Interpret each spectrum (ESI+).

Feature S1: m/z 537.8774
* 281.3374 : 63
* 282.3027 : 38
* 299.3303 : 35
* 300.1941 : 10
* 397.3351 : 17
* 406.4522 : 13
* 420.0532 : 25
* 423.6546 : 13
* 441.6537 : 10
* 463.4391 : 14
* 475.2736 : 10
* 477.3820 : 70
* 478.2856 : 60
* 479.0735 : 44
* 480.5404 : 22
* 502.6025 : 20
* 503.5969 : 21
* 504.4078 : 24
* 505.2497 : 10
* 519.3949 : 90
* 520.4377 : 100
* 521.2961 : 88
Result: Reads as inorganic or metal-containing ion. This scan alone may not settle the call. Retention 80.0 min.

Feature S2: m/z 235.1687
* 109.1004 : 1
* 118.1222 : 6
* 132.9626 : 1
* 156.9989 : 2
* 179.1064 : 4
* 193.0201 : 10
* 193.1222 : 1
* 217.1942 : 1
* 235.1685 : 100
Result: Ion formula probably C15H23O2+. This scan alone may not settle the call. Retention 81.4 min.

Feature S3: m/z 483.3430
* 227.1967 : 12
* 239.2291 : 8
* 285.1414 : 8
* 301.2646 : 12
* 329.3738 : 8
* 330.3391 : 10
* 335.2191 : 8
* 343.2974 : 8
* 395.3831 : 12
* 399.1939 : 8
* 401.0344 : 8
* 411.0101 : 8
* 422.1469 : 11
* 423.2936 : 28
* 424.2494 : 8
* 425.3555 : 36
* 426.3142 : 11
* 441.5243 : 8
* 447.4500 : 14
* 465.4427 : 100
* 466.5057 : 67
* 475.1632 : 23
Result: Ion formula probably C29H48NaO4+. This ion alone may not settle the call. Some main peaks are unassigned, so the spectrum may be mixed. Retention 78.5 min.

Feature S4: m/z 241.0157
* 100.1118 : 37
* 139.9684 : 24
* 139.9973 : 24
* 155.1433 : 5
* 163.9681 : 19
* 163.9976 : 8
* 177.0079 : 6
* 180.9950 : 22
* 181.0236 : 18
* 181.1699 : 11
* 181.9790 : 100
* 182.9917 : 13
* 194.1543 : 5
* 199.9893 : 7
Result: Probably not a sample metabolite as such: calcium adduct ion, CaC4H13N2O5S+. Retention 79.1 min.

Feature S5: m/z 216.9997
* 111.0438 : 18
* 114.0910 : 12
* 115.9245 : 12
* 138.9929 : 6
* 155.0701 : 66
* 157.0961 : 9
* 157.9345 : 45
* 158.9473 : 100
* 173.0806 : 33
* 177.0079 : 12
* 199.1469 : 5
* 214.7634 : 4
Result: Not annotated. Retention 81.5 min.

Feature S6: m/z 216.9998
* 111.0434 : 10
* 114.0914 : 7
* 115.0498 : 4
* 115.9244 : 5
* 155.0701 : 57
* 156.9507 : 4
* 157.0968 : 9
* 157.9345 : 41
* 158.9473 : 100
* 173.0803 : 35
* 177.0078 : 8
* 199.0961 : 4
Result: Unknown. Retention 79.3 min.

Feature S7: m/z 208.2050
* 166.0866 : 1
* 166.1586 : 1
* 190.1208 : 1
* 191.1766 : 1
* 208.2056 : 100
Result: Ion C14H26N+, likely [M+H]+ of C14H25N; structure open. Retention 80.9 min.

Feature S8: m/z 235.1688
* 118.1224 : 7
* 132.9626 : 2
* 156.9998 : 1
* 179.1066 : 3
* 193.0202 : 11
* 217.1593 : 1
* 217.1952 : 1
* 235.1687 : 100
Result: Ion formula probably C15H23O2+. The call may need more than this one scan. Retention 80.4 min.

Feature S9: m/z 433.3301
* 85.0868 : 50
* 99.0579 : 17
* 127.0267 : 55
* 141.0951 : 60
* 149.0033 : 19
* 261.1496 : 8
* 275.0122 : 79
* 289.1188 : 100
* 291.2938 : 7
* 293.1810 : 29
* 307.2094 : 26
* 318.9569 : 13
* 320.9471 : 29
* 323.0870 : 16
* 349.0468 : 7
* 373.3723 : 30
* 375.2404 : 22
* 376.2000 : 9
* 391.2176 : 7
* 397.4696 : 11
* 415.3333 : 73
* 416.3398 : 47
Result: Ion formula probably C27H45O4+. Some main peaks are unassigned, so the spectrum may be mixed. Retention 78.5 min.

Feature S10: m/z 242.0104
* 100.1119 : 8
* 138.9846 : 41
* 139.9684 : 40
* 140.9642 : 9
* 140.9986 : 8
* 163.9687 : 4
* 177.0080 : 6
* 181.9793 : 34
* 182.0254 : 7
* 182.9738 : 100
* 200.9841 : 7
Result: Reads as inorganic or metal-containing ion. Retention 78.7 min.

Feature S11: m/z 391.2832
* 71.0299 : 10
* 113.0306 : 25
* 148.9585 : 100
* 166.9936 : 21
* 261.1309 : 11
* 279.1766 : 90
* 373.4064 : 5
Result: Ion formula probably C24H39O4+. This ion alone may not settle the call. Some main peaks are unassigned, so the spectrum may be mixed. Retention 81.1 min.

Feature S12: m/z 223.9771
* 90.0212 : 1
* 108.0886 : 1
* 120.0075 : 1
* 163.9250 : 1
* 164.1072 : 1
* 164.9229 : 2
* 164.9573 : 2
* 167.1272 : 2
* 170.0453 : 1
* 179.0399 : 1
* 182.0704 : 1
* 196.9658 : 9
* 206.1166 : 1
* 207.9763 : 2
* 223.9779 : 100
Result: Reads as inorganic or metal-containing ion. Retention 80.0 min.

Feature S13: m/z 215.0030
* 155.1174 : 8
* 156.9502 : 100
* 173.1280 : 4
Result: Reads as inorganic or metal-containing ion. Retention 79.8 min.

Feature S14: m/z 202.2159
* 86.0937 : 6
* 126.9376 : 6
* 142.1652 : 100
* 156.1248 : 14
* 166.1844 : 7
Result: Ion formula probably C12H28NO+. Some main peaks are unassigned, so the spectrum may be mixed. Retention 80.2 min.

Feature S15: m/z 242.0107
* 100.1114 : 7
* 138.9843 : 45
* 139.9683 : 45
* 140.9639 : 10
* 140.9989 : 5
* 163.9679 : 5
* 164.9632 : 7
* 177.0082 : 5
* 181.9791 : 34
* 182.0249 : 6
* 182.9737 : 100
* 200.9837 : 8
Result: Reads as inorganic or metal-containing ion. Retention 80.6 min.

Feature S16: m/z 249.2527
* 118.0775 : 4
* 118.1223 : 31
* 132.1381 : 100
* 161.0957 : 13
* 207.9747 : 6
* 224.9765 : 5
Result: Fragments with one fitting formula: 132.1381 C7H18NO+, 118.1223 C6H16NO+. Retention 80.7 min.

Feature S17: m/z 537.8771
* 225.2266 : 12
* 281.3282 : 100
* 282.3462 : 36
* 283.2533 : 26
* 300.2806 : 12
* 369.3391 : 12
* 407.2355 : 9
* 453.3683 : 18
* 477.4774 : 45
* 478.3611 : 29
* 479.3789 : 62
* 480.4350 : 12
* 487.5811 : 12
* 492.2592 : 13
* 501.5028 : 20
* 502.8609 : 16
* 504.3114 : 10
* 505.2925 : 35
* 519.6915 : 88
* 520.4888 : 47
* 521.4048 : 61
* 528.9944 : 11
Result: Reads as inorganic or metal-containing ion. This scan alone may not settle the call. Retention 81.1 min.

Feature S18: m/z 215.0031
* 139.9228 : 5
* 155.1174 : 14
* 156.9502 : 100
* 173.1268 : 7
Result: Reads as inorganic or metal-containing ion. Retention 81.2 min.

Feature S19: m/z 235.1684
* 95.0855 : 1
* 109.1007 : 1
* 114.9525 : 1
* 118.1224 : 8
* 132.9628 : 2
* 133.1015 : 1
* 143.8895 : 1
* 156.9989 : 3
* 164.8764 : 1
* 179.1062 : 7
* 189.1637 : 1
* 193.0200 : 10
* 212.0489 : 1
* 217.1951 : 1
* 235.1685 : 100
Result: Ion formula probably C15H23O2+. The call may need more than this one scan. Retention 79.4 min.

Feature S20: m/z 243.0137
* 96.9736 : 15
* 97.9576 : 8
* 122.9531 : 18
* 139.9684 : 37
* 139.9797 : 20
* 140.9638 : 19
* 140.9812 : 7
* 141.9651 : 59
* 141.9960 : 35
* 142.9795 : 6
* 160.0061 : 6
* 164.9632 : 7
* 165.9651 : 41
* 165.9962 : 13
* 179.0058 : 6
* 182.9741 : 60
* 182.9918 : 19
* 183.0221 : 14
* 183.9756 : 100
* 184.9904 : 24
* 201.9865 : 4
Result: Reads as inorganic or metal-containing ion. Retention 80.4 min.

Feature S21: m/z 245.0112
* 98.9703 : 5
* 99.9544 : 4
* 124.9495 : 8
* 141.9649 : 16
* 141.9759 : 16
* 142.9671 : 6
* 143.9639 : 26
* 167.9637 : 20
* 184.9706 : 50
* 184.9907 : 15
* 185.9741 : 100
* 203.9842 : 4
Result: Reads as inorganic or metal-containing ion. Retention 78.8 min.

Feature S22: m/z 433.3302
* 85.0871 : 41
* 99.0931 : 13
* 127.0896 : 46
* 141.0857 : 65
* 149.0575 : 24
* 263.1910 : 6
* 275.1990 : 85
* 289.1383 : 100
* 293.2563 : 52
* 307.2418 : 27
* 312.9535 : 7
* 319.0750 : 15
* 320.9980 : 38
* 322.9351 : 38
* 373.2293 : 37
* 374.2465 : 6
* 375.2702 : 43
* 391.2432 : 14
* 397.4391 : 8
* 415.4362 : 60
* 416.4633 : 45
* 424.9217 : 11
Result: Ion formula probably C27H45O4+. Some main peaks are unassigned, so the spectrum may be mixed. Retention 80.5 min.

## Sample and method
Organism: Papio anubis
Mass spectrometer: LTQ Orbitrap Velos (Thermo Scientific)
Study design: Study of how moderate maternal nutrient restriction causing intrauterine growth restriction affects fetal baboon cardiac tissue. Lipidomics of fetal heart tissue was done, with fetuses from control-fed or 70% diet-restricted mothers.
This injection: material: fetal cardiac tissue
Data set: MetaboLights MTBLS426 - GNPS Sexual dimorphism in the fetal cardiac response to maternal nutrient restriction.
